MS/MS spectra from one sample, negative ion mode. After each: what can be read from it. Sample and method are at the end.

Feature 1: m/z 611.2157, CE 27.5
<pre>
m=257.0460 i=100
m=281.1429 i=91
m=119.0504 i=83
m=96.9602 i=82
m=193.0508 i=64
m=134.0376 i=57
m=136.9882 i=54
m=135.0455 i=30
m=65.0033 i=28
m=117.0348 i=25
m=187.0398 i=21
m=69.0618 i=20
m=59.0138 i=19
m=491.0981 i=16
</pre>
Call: Low-mass fragments fit 59.0138 C2H3O2-.

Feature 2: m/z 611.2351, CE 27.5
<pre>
m=567.2449 i=100 <C28H39O12- loss of CO2>
m=345.1708 i=15 <C20H25O5->
m=568.2482 i=8
m=59.0138 i=6 <C2H3O2->
m=331.1549 i=5 <C19H23O5->
m=301.1442 i=5 <C18H21O4->
m=525.2354 i=4
m=261.0772 i=3
m=363.1821 i=3
m=327.1595 i=2
</pre>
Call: Ion C29H39O14-, likely [M-H]- of C29H40O14; structure open. Confidence 0.72.

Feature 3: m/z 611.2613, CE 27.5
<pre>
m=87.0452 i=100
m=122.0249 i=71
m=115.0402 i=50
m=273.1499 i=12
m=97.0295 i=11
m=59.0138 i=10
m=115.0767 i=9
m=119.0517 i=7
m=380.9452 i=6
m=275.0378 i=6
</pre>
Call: Low-mass fragments fit 115.0767 C6H11O2-, 115.0402 C5H7O3-, 97.0295 C5H5O2-, 87.0452 C4H7O2-, 59.0138 C2H3O2-. Formula candidates: C32H39N2O10- (89% of fragment height).

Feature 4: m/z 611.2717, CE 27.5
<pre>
m=59.0139 i=100 <C2H3O2->
m=273.1498 i=35 <C17H21O3->
m=277.0935 i=24 <C11H17O8->
m=71.0138 i=19 <C3H3O2->
m=119.0505 i=18 <C8H7O->
m=163.0764 i=18 <C10H11O2->
m=113.0246 i=17 <C5H5O3->
m=101.0245 i=16 <C4H5O3->
m=255.1392 i=16 <C17H19O2->
m=235.0825 i=11 <C9H15O7->
m=85.0295 i=10 <C4H5O2->
m=61.9883 i=10
m=161.0459 i=9 <C6H9O5->
m=89.0245 i=8 <C3H5O3->
</pre>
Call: Tentative composition C30H43O13-. Confidence 0.84.
Structure candidates for C29H42O11 [M+HCOO]-, most likely first: Canescein, CC1OC(OC2CCC3(C=O)C4C(O)CC5(C)C(C6=CC(=O)OC6)CCC5(O)C4CCC3(O)C2)C(O)C(O)C1O (0.29); none of these (0.71)

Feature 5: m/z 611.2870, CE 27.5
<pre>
m=59.0139 i=100 <C2H3O2->
m=121.0297 i=77 <C7H5O2->
m=117.0559 i=62 <C5H9O3->
m=69.0853 i=16
m=71.0503 i=8 <C4H7O->
m=551.2635 i=5
m=119.0507 i=4
m=325.1874 i=3
m=71.9753 i=3
m=424.2632 i=2
m=229.0520 i=2
m=59.0899 i=2
m=60.0371 i=2
</pre>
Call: Tentative composition C34H43O10-. Confidence 0.77.

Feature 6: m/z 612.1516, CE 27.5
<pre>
m=269.0456 i=100 <C15H9O5->
m=237.0922 i=44 <C16H13O2->
m=164.9830 i=37
m=65.0033 i=17 <C4HO->
m=136.9882 i=16
m=342.0986 i=11 <C18H16NO6->
m=298.1083 i=10 <C17H16NO4->
m=241.0510 i=9 <C14H9O4->
m=96.9932 i=4 <C4HO3->
m=69.0774 i=4
m=133.0293 i=4
m=195.0823 i=4
m=270.0495 i=3
m=123.0452 i=3
</pre>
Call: Tentative composition C33H26NO11-. Confidence 0.89.

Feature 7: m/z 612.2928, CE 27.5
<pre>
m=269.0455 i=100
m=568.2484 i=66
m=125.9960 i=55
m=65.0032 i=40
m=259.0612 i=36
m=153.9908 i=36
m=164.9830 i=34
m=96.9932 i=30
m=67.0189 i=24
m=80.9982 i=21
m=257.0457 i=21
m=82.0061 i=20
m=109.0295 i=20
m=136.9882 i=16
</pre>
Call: Low-mass fragments fit 109.0295 C6H5O2-, 67.0189 C4H3O-.

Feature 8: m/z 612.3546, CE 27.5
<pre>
m=59.0139 i=100 <C2H3O2->
m=61.9882 i=4
m=558.3702 i=2
m=159.9253 i=2
</pre>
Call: Ion C35H50NO8-, likely [M-H]- of C35H51NO8; structure open. Confidence 0.74.

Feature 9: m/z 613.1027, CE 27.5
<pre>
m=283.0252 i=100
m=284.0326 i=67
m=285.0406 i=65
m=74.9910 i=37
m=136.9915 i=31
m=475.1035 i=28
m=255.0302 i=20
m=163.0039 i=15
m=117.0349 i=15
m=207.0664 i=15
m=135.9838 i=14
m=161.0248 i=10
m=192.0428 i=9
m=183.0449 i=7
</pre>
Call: Formula candidates: C29H25O13S- (100% of fragment height).

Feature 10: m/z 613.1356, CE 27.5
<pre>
m=271.0614 i=100 <C15H11O5->
m=243.0663 i=29 <C14H11O4->
m=329.0670 i=19 <C17H13O7->
m=124.0166 i=8
m=139.0039 i=7
m=613.1334 i=7 <C33H25O12- (precursor)>
m=152.0120 i=7
m=123.0092 i=6
m=253.0515 i=6 <C15H9O4->
m=225.0558 i=6 <C14H9O3->
m=111.0088 i=5 <C5H3O3->
m=267.0675 i=4 <C16H11O4->
m=166.9997 i=4
m=595.1598 i=3
</pre>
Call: Tentative composition C33H25O12-. Confidence 0.66.

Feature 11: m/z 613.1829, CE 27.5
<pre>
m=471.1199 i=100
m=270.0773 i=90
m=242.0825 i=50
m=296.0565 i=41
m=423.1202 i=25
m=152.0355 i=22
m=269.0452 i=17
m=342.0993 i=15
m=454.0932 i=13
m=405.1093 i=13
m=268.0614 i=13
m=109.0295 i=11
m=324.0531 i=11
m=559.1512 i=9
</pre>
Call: Formula candidates: C33H29N2O10- (93% of fragment height); C25H33N4O12S- (100% of fragment height). Top candidate: [M-H]- of C33H30N2O10. Under C33H29N2O10-: assigned ions: 559.1512 C33H23N2O7-, 471.1199 C26H19N2O7-, 454.0932 C26H16NO7-, 423.1202 C22H19N2O7-, 405.1093 C22H17N2O6-, 342.0993 C18H16NO6-, 296.0565 C16H10NO5-, 270.0773 C15H12NO4-, 269.0452 C15H9O5-, 268.0614 C15H10NO4-, 242.0825 C14H12NO3-, 152.0355 C7H6NO3-, 109.0295 C6H5O2-.

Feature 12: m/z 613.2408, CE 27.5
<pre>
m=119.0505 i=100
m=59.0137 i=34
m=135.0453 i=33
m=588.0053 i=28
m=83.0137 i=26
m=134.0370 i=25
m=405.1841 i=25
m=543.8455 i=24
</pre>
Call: Low-mass fragments fit 83.0137 C4H3O2-, 59.0137 C2H3O2-. Formula candidates: C29H42O12P- (78% of fragment height).

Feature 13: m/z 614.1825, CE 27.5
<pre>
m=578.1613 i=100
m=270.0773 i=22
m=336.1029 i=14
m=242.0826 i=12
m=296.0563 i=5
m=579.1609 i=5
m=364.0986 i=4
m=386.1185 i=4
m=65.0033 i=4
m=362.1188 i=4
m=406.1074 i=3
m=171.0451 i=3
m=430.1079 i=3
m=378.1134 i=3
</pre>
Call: Losses from the precursor: 2 H2O to 578.1613. Formula candidates: C37H28NO8- (92% of fragment height). Top candidate: [M-H]- of C37H29NO8. Under C37H28NO8-: fragments: 578.1613 C37H24NO6-, 386.1185 C27H16NO2-, 364.0986 C24H14NO3-, 336.1029 C23H14NO2-, 296.0563 C16H10NO5-, 270.0773 C15H12NO4-, 242.0826 C14H12NO3-.

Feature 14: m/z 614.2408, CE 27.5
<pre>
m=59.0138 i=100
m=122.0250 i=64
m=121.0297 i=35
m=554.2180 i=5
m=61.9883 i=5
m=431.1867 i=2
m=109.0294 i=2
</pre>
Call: Low-mass fragments fit 59.0138 C2H3O2-. Formula candidates: C35H36NO9- (91% of fragment height).

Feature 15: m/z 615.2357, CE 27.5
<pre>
m=122.0250 i=100 <C6H4NO2->
m=59.0139 i=49 <C2H3O2->
m=555.2126 i=4 <C32H31N2O7- loss of C2H4O2>
m=121.0296 i=2
</pre>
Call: Tentative composition C34H35N2O9-. Confidence 0.64.

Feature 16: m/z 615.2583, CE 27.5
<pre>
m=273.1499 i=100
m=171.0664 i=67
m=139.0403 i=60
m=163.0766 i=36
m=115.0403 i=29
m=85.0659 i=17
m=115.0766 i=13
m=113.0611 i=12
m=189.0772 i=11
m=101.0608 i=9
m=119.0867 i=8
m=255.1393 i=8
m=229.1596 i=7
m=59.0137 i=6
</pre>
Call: Formula candidates: C29H44O12P- (100% of fragment height); C36H39O9- (97% of fragment height). Top candidate: [M-H]- of C29H45O12P. Under C29H44O12P-: assigned ions: 273.1499 C17H21O3-, 255.1393 C17H19O2-, 229.1596 C16H21O-, 189.0772 C8H13O5-, 171.0664 C8H11O4-, 163.0766 C10H11O2-, 139.0403 C7H7O3-, 119.0867 C9H11-, 115.0766 C6H11O2-, 115.0403 C5H7O3-, 113.0611 C6H9O2-, 101.0608 C5H9O2-, 85.0659 C5H9O-, 59.0137 C2H3O2-.

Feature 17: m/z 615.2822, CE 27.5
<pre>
m=615.2814 i=100 <C33H43O11- (precursor)>
m=137.0246 i=91 <C7H5O3->
m=93.0347 i=44 <C6H5O->
m=179.0351 i=8 <C9H7O4->
m=59.0138 i=8 <C2H3O2->
m=71.0139 i=6 <C3H3O2->
m=119.0503 i=5 <C8H7O->
m=101.0244 i=5 <C4H5O3->
m=135.0457 i=4 <C8H7O2->
m=136.0166 i=4
m=239.0564 i=3
m=85.0295 i=3
m=223.0618 i=3
m=89.0245 i=2
</pre>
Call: Tentative composition C33H43O11-. Confidence 0.60.

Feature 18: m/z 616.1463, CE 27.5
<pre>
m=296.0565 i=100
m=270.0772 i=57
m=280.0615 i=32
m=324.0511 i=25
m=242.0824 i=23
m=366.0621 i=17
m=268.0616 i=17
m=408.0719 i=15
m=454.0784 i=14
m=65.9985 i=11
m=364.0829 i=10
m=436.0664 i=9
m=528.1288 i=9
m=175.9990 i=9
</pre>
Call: Formula candidates: C32H26NO12- (97% of fragment height). Top candidate: [M-H]- of C32H27NO12. Under C32H26NO12-: assigned ions: 454.0784 C22H16NO10-, 408.0719 C21H14NO8-, 366.0621 C19H12NO7-, 364.0829 C20H14NO6-, 324.0511 C17H10NO6-, 296.0565 C16H10NO5-, 280.0615 C16H10NO4-, 270.0772 C15H12NO4-, 268.0616 C15H10NO4-, 242.0824 C14H12NO3-, 65.9985 C3NO-.

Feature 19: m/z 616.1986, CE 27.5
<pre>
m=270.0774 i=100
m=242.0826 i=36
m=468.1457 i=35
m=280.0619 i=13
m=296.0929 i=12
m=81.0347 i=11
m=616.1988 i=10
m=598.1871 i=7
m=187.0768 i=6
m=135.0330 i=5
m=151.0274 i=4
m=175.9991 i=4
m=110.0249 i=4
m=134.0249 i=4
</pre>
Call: Formula candidates: C37H30NO8- (94% of fragment height). Top candidate: [M-H]- of C37H31NO8. Under C37H30NO8-: main product ions: 598.1871 C37H28NO7-, 468.1457 C28H22NO6-, 296.0929 C17H14NO4-, 280.0619 C16H10NO4-, 270.0774 C15H12NO4-, 242.0826 C14H12NO3-, 187.0768 C12H11O2-, 81.0347 C5H5O-.

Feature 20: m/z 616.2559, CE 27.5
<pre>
m=59.0139 i=100 <C2H3O2->
m=122.0250 i=51 <C6H4NO2->
m=121.0297 i=42 <C7H5O2->
m=556.2353 i=9 <C33H34NO7- loss of C2H4O2>
m=434.1950 i=2
</pre>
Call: Ion C35H38NO9-, likely [M-H]- of C35H39NO9; structure open. Class: Prenol lipids. Confidence 0.86.
Structure candidates, most likely first: Barbatellarines B, CC(=O)OC(CC1=CC(=O)OC1)C1(C)C2CCC=C(C)C2(C)C(OC(=O)c2cccnc2)C(OC(=O)c2ccccc2)C1(C)O as [M-H]- (0.08); CC(=O)OC1CC2(COC(=O)C2)OC2(C)C(OC(=O)c3ccccc3)C(OC(=O)c3cccnc3)C3(C)C(C)=CCCC3C12C as [M-H]- (0.05); CC(=O)OC(CC1=C(O)C(=O)OC1)C1(C)C(C)C(OC(=O)c2ccccc2)C(OC(=O)c2cccnc2)C2(C)C(C)=CCCC21 as [M-H]- (in silico) (0.03); Scutebarbatine Y, CC1=CCCC2C1(C)C(OC(=O)c1ccccc1)C(OC(=O)c1cccnc1)C(C)(O)C2(C)C=CC1=CC(=O)OC1 as [M+CH3COO]- (0.03); none of these (0.81)

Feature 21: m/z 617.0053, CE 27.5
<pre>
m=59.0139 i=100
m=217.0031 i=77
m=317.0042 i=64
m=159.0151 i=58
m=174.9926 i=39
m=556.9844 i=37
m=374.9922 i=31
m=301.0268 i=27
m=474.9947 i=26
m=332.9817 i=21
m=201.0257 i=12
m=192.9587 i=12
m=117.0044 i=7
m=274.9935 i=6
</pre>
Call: Losses from the precursor: C2H4O2 to 556.9844. Low-mass fragments fit 59.0139 C2H3O2-.

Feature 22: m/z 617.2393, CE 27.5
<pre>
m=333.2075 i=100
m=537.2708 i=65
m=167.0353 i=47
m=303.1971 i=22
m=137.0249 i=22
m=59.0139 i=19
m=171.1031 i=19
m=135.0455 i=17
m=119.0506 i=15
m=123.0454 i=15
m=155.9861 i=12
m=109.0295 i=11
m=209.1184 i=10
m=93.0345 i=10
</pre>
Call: Low-mass fragments fit 171.1031 C9H15O3-, 123.0454 C7H7O2-, 109.0295 C6H5O2-, 93.0345 C6H5O-, 59.0139 C2H3O2-.

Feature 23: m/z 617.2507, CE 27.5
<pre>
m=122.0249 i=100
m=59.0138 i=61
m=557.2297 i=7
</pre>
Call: Low-mass fragments fit 59.0138 C2H3O2-. Formula candidates: C34H37N2O9- (95% of fragment height).

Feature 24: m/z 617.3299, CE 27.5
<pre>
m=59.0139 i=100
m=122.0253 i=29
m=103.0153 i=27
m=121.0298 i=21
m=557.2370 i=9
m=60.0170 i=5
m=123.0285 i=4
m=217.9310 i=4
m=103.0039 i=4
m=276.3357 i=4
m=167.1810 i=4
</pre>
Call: Low-mass fragments fit 59.0139 C2H3O2-. Formula candidates: C29H49N2O12- (72% of fragment height).

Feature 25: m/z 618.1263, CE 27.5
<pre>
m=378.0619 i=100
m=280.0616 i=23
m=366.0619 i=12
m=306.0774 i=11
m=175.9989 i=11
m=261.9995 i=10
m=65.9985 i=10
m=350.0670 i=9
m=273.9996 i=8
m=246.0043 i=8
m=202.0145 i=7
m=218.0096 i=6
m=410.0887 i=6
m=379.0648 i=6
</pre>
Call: Formula candidates: C31H24NO13- (96% of fragment height). Top candidate: [M-H]- of C31H25NO13. Under C31H24NO13-: peaks explained: 410.0887 C21H16NO8-, 378.0619 C20H12NO7-, 366.0619 C19H12NO7-, 350.0670 C19H12NO6-, 306.0774 C18H12NO4-, 280.0616 C16H10NO4-, 65.9985 C3NO-.

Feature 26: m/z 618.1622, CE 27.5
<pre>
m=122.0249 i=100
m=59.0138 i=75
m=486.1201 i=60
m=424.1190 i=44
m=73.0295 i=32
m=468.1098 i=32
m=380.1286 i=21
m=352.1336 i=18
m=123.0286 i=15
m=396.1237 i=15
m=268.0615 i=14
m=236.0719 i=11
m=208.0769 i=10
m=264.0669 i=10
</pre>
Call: Losses from the precursor: C5H8O4 to 486.1201. Formula candidates: C32H28NO12- (96% of fragment height). Top candidate: [M-H]- of C32H29NO12. Under C32H28NO12-: fragment formulas: 486.1201 C27H20NO8-, 468.1098 C27H18NO7-, 424.1190 C26H18NO5-, 396.1237 C25H18NO4-, 380.1286 C25H18NO3-, 352.1336 C24H18NO2-, 268.0615 C15H10NO4-, 264.0669 C16H10NO3-, 236.0719 C15H10NO2-, 208.0769 C14H10NO-, 122.0249 C6H4NO2-, 73.0295 C3H5O2-, 59.0138 C2H3O2-.

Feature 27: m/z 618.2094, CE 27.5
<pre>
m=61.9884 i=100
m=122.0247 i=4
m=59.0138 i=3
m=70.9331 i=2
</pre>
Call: Formula candidates: C32H32N3O10- (64% of fragment height).

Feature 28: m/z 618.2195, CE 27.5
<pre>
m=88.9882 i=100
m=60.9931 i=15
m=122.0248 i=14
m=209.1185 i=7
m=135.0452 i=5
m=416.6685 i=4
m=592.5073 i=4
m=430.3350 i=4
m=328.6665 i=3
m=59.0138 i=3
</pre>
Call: Formula candidates: C30H36NO13- (76% of fragment height). Top candidate: [M-H]- of C30H37NO13. Under C30H36NO13-: assigned ions: 209.1185 C12H17O3-, 135.0452 C8H7O2-, 122.0248 C6H4NO2-, 88.9882 C2HO4-, 60.9931 CHO3-.

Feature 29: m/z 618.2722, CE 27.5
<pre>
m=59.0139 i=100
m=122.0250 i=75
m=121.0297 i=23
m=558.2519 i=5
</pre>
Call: Low-mass fragments fit 59.0139 C2H3O2-. Formula candidates: C35H40NO9- (92% of fragment height).

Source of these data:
Organism listed for the study: Scutellaria barbata
MS platform: Q Exactive
Data set: Reference metabolome of Scutellaria barbata, several tissues, redundant spectra removed
